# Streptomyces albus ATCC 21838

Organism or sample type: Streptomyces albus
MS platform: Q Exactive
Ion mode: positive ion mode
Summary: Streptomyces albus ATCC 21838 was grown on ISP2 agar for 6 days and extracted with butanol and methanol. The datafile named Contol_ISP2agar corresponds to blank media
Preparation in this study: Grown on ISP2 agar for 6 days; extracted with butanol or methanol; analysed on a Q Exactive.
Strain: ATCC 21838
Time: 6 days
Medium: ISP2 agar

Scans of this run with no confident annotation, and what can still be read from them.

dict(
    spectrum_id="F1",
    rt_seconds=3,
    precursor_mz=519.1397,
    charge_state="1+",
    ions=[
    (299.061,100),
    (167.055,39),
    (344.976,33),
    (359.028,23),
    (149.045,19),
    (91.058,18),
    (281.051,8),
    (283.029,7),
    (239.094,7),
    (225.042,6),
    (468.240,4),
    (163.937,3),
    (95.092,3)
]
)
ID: Reads as siloxane background ion. Estimated probability 0.95.

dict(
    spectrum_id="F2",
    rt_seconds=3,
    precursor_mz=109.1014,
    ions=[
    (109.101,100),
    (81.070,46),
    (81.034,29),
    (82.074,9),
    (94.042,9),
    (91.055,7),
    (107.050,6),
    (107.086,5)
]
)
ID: Best ion formula, uncertain: C8H13+. A better scan would help confirm this.

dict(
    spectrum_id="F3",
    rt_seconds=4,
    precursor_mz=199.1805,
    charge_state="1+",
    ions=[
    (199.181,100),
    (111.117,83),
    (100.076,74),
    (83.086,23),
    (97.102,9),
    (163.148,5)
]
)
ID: Best ion formula, uncertain: C11H23N2O+. The call may need more than this one scan. Estimated probability 0.73.
Peaks:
199.181: precursor
111.117: C8H15+ loss of C3H8N2O
100.076: C5H10NO+ loss of C6H13N
97.102: C7H13+
83.086: C6H11+
Ranked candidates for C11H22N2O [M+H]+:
Cycluron, CN(C)C(=O)NC1CCCCCCC1 (16%)
something else (84%)

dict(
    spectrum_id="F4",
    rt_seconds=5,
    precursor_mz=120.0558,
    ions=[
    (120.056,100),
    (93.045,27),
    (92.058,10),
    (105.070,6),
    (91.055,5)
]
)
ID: C6H6N3+; most likely C6H5N3 as [M+H]+. No structure assigned. Estimated probability 0.86.
Peaks:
120.056: precursor
93.045: C5H5N2+ loss of HCN
Ranked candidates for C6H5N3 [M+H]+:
1H-imidazo[4,5-b]pyridine, c1cnc2nc[nH]c2c1 (5%)
7H-pyrrolo[2,3-d]pyrimidine, c1ncc2cc[nH]c2n1 (4%)
Pyrazolopyrimidine, c1cnc2ccnn2c1 (3%)
something else (88%)

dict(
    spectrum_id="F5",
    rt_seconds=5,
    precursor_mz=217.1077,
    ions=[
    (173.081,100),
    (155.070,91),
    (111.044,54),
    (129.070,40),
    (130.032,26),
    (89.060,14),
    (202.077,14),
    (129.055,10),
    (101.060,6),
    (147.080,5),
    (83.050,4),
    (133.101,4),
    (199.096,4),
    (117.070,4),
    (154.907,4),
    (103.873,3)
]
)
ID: Ranked ion formulas (unconfirmed): C10H17O5+ 0.84. If right, neutral C10H16O5, [M+H]+. Assuming C10H17O5+: fragment formulas: 173.081 C8H13O4+, 155.070 C8H11O3+, 129.055 C6H9O3+, 111.044 C6H7O2+, 101.060 C5H9O2+, 89.060 C4H9O2+, 83.050 C5H7O+. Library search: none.

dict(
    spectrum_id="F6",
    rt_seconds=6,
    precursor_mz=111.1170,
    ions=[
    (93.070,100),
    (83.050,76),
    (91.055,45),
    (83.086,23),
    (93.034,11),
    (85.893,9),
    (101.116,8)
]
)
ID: Best ion formula, uncertain: C8H15+.

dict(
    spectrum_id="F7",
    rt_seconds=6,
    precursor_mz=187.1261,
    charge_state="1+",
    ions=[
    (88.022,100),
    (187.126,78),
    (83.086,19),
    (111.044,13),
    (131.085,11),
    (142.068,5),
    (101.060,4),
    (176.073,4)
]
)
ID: Likely 3-cyclohexyl-1,1-dimethylthiourea, CN(C)C(=S)NC1CCCCC1 (C9H18N2S, [M+H]+). Estimated probability 0.73.
Peaks:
187.126: precursor
142.068: C7H12NS+ loss of C2H7N
88.022: C3H6NS+ loss of C6H13N
83.086: C6H11+ (*C1CCCCC1)
Ranked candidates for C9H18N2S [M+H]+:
3-cyclohexyl-1,1-dimethylthiourea, CN(C)C(=S)NC1CCCCC1 (73%)
something else (27%)

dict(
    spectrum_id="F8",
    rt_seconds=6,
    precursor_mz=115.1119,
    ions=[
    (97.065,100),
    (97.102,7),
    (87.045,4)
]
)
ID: Best ion formula, uncertain: C7H15O+. Some main peaks are unassigned, so the spectrum may be mixed.
